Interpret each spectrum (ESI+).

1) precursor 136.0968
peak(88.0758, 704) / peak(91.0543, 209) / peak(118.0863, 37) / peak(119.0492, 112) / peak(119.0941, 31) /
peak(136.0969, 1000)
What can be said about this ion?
Likely formula C5H13NO3 ([M+H]+, ion C5H14NO3+). Confidence 0.73. Eluted at 22 s.
Fragment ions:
88.0758 = C4H10NO+ (CH4O2 lost)
118.0863 = C5H12NO2+ (H2O lost)
136.0969 = C5H14NO3+ precursor

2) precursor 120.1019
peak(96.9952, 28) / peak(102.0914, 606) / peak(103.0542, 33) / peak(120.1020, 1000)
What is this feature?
Likely formula C5H13NO2 ([M+H]+, ion C5H14NO2+). Confidence 0.82. Eluted at 26 s.
Candidates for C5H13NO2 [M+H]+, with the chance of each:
Methyldiethanolamine, CN(CCO)CCO (24%)
none of these (76%)
Fragment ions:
102.0914 = C5H12NO+ (H2O lost)
120.1020 = C5H14NO2+ precursor

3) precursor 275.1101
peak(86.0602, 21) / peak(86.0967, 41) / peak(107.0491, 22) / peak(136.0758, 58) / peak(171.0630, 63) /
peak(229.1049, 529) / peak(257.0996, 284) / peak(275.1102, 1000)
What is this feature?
Best ion formula, uncertain: C10H20NaO7+. Confidence 0.65. Eluted at 33 s.
Fragment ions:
107.0491 = C7H7O+
171.0630 = C6H12NaO4+
229.1049 = C9H18NaO5+ (CH2O2 lost)
257.0996 = C10H18NaO6+ (H2O lost)
275.1102 = C10H20NaO7+ precursor

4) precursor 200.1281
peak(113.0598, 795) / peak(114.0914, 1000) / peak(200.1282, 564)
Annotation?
Likely formula C10H17NO3 ([M+H]+, ion C10H18NO3+). Confidence 0.90. Eluted at 35 s.
Candidates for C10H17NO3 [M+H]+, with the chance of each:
2-morpholin-4-ylethyl 2-methylprop-2-enoate, C=C(C)C(=O)OCCN1CCOCC1 (15%)
2-morpholin-4-ylethyl but-2-enoate, CC=CC(=O)OCCN1CCOCC1 (10%)
none of these (75%)
Fragment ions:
113.0598 = C6H9O2+ (C4H9NO lost)
114.0914 = C6H12NO+ (C4H6O2 lost)
200.1282 = C10H18NO3+ precursor

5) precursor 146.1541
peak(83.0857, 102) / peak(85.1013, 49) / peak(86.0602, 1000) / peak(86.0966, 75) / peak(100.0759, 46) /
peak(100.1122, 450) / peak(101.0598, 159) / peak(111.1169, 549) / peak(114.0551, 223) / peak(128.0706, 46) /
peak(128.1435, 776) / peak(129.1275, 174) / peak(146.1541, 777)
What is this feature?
Likely formula C8H19NO ([M+H]+, ion C8H20NO+). Confidence 0.96. Eluted at 40 s.
Candidates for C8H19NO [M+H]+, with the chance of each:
8-aminooctan-1-ol, NCCCCCCCCO (11%)
none of these (89%)
Fragment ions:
83.0857 = C6H11+ (C2H9NO lost)
85.1013 = C6H13+ (C2H7NO lost)
86.0966 = C5H12N+ (C3H8O lost)
100.1122 = C6H14N+ (C2H6O lost)
111.1169 = C8H15+ (H2O + NH3 lost)
128.1435 = C8H18N+ (H2O lost)
129.1275 = C8H17O+ (NH3 lost)
146.1541 = C8H20NO+ precursor

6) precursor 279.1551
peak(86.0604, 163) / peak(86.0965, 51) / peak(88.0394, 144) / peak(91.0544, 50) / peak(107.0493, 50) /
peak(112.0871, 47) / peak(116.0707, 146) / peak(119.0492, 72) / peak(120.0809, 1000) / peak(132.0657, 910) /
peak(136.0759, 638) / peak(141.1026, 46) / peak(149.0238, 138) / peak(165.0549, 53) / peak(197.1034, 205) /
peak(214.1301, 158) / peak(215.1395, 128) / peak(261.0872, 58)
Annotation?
Losses from the precursor: CH2O2 + H2O to 215.1395. Small ions: 132.0657 C5H10NO3+, 116.0707 C5H10NO2+, 88.0394 C3H6NO2+, 86.0965 C5H12N+, 86.0604 C4H8NO+. Formula candidates: C11H23N2O6+, score 0.46. Eluted at 41 s.

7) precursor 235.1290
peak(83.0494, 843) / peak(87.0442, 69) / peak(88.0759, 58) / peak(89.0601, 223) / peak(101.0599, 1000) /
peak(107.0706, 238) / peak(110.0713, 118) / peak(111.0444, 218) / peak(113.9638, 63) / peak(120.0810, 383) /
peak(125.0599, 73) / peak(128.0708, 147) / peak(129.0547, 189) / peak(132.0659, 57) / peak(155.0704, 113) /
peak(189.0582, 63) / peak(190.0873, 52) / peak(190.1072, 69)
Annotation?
Formula candidates: C9H19N2O5+, score 0.50. Under C9H19N2O5+: assigned ions: 190.1072 C8H16NO4+, 155.0704 C8H11O3+, 132.0659 C5H10NO3+, 129.0547 C6H9O3+, 128.0708 C6H10NO2+, 125.0599 C7H9O2+, 120.0810 C8H10N+, 111.0444 C6H7O2+, 107.0706 C4H11O3+, 101.0599 C5H9O2+, 89.0601 C4H9O2+, 88.0759 C4H10NO+, 87.0442 C4H7O2+, 83.0494 C5H7O+. Eluted at 47 s.

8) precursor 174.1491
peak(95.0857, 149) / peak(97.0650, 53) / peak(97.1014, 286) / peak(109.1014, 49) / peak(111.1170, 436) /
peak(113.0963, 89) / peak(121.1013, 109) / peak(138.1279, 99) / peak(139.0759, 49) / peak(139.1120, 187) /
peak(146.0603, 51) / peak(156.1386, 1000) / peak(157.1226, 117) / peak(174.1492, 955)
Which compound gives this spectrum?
Tentatively 9-aminononanoic acid, NCCCCCCCCC(=O)O (C9H19NO2, [M+H]+). Confidence 0.61. Eluted at 73 s.
Candidates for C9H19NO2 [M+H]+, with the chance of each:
9-aminononanoic acid, NCCCCCCCCC(=O)O (61%)
none of these (39%)
Fragment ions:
95.0857 = C7H11+ (C2H9NO2 lost)
97.0650 = C6H9O+ (C3H11NO lost)
97.1014 = C7H13+ (C2H7NO2 lost)
109.1014 = C8H13+ (CH7NO2 lost)
111.1170 = C8H15+ (CH5NO2 lost)
113.0963 = C7H13O+ (C2H7NO lost)
121.1013 = C9H13+ (2 H2O + NH3 lost)
138.1279 = C9H16N+ (2 H2O lost)
139.1120 = C9H15O+ (H2O + NH3 lost)
156.1386 = C9H18NO+ (H2O lost)
157.1226 = C9H17O2+ (NH3 lost)
174.1492 = C9H20NO2+ precursor

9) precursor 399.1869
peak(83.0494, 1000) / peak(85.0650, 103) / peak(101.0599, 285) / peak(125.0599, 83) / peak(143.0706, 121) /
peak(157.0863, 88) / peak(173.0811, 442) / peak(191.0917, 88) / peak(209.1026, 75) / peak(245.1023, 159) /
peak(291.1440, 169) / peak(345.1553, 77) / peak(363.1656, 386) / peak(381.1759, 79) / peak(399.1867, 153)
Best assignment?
Losses from the precursor: 2 H2O to 363.1656. Small ions: 157.0863 C8H13O3+, 143.0706 C7H11O3+, 125.0599 C7H9O2+, 101.0599 C5H9O2+, 85.0650 C5H9O+, 83.0494 C5H7O+. Formula candidates: C17H27N4O7+, score 0.41. Eluted at 97 s.

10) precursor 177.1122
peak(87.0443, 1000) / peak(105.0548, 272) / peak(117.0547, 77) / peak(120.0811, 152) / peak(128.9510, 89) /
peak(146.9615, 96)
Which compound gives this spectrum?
Formula candidates: C8H17O4+, score 0.94. The first would be C8H16O4 as [M+H]+. Under C8H17O4+: assigned ions: 117.0547 C5H9O3+, 105.0548 C4H9O3+, 87.0443 C4H7O2+. Eluted at 102 s.

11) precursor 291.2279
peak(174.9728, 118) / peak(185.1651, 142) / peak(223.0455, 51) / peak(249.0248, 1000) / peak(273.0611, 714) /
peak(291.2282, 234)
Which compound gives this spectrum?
Ion formula C14H31N2O4+; adduct and structure open. This scan alone may not settle the call. Much of the strong signal is not assigned to this ion. Eluted at 119 s.

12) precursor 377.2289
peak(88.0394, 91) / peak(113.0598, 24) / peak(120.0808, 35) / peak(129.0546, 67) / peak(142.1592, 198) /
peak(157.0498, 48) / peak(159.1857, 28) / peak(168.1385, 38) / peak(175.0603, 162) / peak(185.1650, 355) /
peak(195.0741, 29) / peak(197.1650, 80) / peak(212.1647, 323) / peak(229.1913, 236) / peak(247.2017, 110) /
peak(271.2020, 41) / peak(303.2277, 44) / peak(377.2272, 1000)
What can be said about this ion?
Best ion formula, uncertain: C17H33N2O7+. The call may need more than this one scan. Confidence 0.52. Eluted at 128 s.
Fragment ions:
88.0394 = C3H6NO2+
113.0598 = C6H9O2+
120.0808 = C8H10N+
129.0546 = C6H9O3+
142.1592 = C9H20N+
157.0498 = C7H9O4+
159.1857 = C9H23N2+
168.1385 = C10H18NO+
175.0603 = C7H11O5+
185.1650 = C10H21N2O+
197.1650 = C11H21N2O+
212.1647 = C12H22NO2+
229.1913 = C12H25N2O2+
247.2017 = C12H27N2O3+
271.2020 = C14H27N2O3+
303.2277 = C15H31N2O4+ (C2H2O3 lost)
377.2272 = C17H33N2O7+ precursor

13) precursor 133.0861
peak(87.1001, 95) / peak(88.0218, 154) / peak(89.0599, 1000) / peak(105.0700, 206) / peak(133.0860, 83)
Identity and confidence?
Ion formula C6H13O3+; adduct and structure open. Confidence 0.99. Eluted at 138 s.
Candidates, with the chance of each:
Triethylene glycol, OCCOCCOCCO as [M+H-H2O]+ (30%)
Paraldehyde, CC1OC(C)OC(C)O1 as [M+H]+ (11%)
9-Crown-3, C1COCCOCCO1 as [M+H]+ (7%)
none of these (52%)
Fragment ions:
89.0599 = C4H9O2+ (C2H4O lost)
133.0860 = C6H13O3+ precursor

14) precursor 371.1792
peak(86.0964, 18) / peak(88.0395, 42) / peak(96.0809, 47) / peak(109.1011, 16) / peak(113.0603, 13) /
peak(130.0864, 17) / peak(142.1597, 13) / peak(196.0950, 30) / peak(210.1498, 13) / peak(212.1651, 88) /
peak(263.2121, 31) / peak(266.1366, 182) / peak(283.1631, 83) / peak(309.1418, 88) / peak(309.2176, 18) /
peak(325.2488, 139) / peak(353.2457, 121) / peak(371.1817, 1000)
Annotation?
Small ions: 142.1597 C9H20N+, 130.0864 C6H12NO2+, 113.0603 C6H9O2+, 109.1011 C8H13+, 96.0809 C6H10N+, 88.0395 C3H6NO2+, 86.0964 C5H12N+. Eluted at 139 s.

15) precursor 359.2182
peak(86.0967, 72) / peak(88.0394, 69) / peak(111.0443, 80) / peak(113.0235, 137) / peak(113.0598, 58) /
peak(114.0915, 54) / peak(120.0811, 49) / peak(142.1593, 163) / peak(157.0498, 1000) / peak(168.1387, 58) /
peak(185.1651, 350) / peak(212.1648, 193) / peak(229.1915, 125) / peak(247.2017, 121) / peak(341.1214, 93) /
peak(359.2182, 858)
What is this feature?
Small ions: 168.1387 C10H18NO+, 142.1593 C9H20N+, 114.0915 C6H12NO+, 113.0235 C5H5O3+, 111.0443 C6H7O2+, 88.0394 C3H6NO2+, 86.0967 C5H12N+. Eluted at 145 s.

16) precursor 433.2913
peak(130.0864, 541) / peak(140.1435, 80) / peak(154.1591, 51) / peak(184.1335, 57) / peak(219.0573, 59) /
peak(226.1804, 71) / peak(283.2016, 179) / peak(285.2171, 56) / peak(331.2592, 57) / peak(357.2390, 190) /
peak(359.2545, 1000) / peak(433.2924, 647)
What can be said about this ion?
Best ion formula, uncertain: C21H41N2O7+. Confidence 0.63. Eluted at 147 s.
Fragment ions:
130.0864 = C6H12NO2+
140.1435 = C9H18N+
154.1591 = C10H20N+
184.1335 = C10H18NO2+
226.1804 = C13H24NO2+
283.2016 = C15H27N2O3+
285.2171 = C15H29N2O3+
331.2592 = C17H35N2O4+
357.2390 = C18H33N2O5+ (C3H8O2 lost)
359.2545 = C18H35N2O5+ (C3H6O2 lost)
433.2924 = C21H41N2O7+ precursor

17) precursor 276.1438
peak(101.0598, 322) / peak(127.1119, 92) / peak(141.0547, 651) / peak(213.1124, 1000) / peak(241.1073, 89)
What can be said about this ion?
Best ion formula, uncertain: C12H22NO6+. Confidence 0.85. Eluted at 148 s.
Fragment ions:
101.0598 = C5H9O2+
127.1119 = C8H15O+
141.0547 = C7H9O3+
213.1124 = C11H17O4+ (CH5NO2 lost)
241.1073 = C12H17O5+ (H2O + NH3 lost)

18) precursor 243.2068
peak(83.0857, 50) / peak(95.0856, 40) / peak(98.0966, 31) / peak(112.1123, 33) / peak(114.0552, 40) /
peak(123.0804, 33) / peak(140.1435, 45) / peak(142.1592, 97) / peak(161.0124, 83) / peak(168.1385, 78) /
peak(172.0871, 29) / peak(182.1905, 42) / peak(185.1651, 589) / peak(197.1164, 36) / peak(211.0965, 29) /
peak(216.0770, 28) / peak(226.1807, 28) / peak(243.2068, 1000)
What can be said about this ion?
Best ion formula, uncertain: C13H27N2O2+. Confidence 0.63. Eluted at 149 s.
Fragment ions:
83.0857 = C6H11+
95.0856 = C7H11+
98.0966 = C6H12N+
112.1123 = C7H14N+
114.0552 = C5H8NO2+
123.0804 = C8H11O+
140.1435 = C9H18N+
142.1592 = C9H20N+
168.1385 = C10H18NO+ (C3H9NO lost)
182.1905 = C12H24N+ (CH3NO2 lost)
185.1651 = C10H21N2O+ (C3H6O lost)
226.1807 = C13H24NO2+ (NH3 lost)
243.2068 = C13H27N2O2+ precursor

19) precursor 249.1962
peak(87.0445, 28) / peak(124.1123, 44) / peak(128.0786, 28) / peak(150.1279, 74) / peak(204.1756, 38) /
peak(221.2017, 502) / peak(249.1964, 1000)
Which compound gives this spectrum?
Likely formula C15H24N2O ([M+H]+, ion C15H25N2O+). Confidence 0.84. Eluted at 150 s.
Candidates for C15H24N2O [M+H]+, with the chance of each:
3-hexyl-3-methyl-1,4,4a,8a-tetrahydroquinoxalin-2-one, CCCCCCC1(C)NC2C=CC=CC2NC1=O (8%)
O=C1C(NC2CC2)CCCN1CC1CC=CCC1 (4%)
O=CN1CC=CCC1C1CCC2CCCCN2C1 (in silico) (4%)
none of these (84%)
Fragment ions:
124.1123 = C8H14N+
150.1279 = C10H16N+ (C5H9NO lost)
204.1756 = C14H22N+ (CH3NO lost)
221.2017 = C14H25N2+ (CO lost)
249.1964 = C15H25N2O+ precursor

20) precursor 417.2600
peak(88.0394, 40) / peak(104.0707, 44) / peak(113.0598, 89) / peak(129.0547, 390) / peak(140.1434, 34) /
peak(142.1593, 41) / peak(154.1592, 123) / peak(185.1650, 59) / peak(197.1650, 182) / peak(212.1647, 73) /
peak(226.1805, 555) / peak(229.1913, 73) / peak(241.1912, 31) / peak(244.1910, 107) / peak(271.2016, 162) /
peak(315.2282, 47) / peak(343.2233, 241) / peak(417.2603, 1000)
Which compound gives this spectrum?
Losses from the precursor: C6H10O4 to 271.2016. Small ions: 154.1592 C10H20N+, 142.1593 C9H20N+, 140.1434 C9H18N+, 113.0598 C6H9O2+, 104.0707 C4H10NO2+, 88.0394 C3H6NO2+. Formula candidates: C20H37N2O7+, score 0.41. Eluted at 156 s.

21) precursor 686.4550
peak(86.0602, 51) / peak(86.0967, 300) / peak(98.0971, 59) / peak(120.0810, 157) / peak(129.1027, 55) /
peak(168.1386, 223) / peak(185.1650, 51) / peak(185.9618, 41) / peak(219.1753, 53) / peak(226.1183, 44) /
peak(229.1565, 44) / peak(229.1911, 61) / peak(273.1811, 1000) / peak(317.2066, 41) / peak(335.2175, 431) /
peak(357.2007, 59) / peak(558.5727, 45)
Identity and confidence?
Likely formula C15H30N2O6 ([2M+NH4]+, ion C30H64N5O12+). Likely class: Carboxylic acids and derivatives. Another ion of the same compound would help confirm this. Confidence 0.82. Eluted at 163 s.
Fragment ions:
86.0602 = C4H8NO+
86.0967 = C5H12N+
98.0971 = C6H12N+
120.0810 = C8H10N+
129.1027 = C6H13N2O+
168.1386 = C10H18NO+
185.1650 = C10H21N2O+
219.1753 = C15H23O+
226.1183 = C10H16N3O3+
229.1911 = C12H25N2O2+
273.1811 = C13H25N2O4+
317.2066 = C15H29N2O5+
335.2175 = C15H31N2O6+

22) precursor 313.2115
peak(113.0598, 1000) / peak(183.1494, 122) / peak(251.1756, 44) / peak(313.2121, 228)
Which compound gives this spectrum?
Best ion formula, uncertain: C16H29N2O4+. Confidence 0.82. Eluted at 166 s.
Fragment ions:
113.0598 = C6H9O2+
183.1494 = C10H19N2O+
251.1756 = C14H23N2O2+ (C2H6O2 lost)
313.2121 = C16H29N2O4+ precursor

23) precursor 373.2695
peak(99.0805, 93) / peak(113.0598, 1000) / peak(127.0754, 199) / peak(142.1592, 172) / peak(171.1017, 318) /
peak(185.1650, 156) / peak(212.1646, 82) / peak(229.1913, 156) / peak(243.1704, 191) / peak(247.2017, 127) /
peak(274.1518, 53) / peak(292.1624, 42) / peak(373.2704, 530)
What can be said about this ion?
Best ion formula, uncertain: C19H37N2O5+. Confidence 0.63. Eluted at 167 s.
Fragment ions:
99.0805 = C6H11O+
113.0598 = C6H9O2+
127.0754 = C7H11O2+
142.1592 = C9H20N+
171.1017 = C9H15O3+
185.1650 = C10H21N2O+
212.1646 = C12H22NO2+
229.1913 = C12H25N2O2+
243.1704 = C12H23N2O3+
247.2017 = C12H27N2O3+
373.2704 = C19H37N2O5+ precursor

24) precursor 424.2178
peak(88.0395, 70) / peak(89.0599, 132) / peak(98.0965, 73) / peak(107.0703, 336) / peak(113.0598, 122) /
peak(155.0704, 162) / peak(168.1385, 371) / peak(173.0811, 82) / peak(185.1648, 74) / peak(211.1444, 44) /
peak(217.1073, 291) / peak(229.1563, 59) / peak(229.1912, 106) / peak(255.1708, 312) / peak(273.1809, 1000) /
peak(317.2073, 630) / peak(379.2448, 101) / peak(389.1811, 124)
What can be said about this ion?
Ion formula C18H34NO10+; adduct and structure open. This scan alone may not settle the call. Eluted at 167 s.

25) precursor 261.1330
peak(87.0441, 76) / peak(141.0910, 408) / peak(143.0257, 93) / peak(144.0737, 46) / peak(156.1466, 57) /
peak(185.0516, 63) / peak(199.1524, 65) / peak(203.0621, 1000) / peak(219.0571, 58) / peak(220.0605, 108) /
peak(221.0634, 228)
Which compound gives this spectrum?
Best ion formula, uncertain: C12H21O6+. Another ion of the same compound would help confirm this. Much of the strong signal is not assigned to this ion. Eluted at 171 s.

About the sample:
Species: Homo sapiens
Instrument: Q Exactive
Clinical group: no disease reported
Method: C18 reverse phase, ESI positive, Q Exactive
Extract: methanol-water (1:1)
Material: tooth powder
Dataset: phase2 1000 teeth
